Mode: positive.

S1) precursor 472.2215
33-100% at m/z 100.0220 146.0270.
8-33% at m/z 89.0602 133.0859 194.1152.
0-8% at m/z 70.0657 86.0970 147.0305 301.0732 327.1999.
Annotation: Fragments with one fitting formula: 133.0859 C6H13O3+, 89.0602 C4H9O2+, 86.0970 C5H12N+, 70.0657 C4H8N+. Possible markers: 89.0602 (polyethylene glycol unit). Observed at 2.4 min.

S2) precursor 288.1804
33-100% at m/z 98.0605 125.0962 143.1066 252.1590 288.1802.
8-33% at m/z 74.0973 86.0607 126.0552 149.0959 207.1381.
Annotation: Likely formula C14H25NO5 ([M+H]+, ion C14H26NO5+). Observed at 2.4 min.
Peaks: 288.1802 C14H26NO5+ (precursor); 207.1381 C13H19O2+; 149.0959 C10H13O+; 143.1066 C8H15O2+; 126.0552 C6H8NO2+; 125.0962 C8H13O+; 98.0605 C5H8NO+; 86.0607 C4H8NO+; 74.0973 C4H12N+

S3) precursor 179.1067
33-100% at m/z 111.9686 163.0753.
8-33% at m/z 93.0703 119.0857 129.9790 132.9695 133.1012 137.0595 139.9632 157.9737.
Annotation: Likely formula C11H14O2 ([M+H]+, ion C11H15O2+). Much of the strong signal is not assigned to this ion. Observed at 2.4 min.

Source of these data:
Source: Homo sapiens
Acquired on: Q Exactive
Study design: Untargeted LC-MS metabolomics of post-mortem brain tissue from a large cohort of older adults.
Material: brain tissue
Project: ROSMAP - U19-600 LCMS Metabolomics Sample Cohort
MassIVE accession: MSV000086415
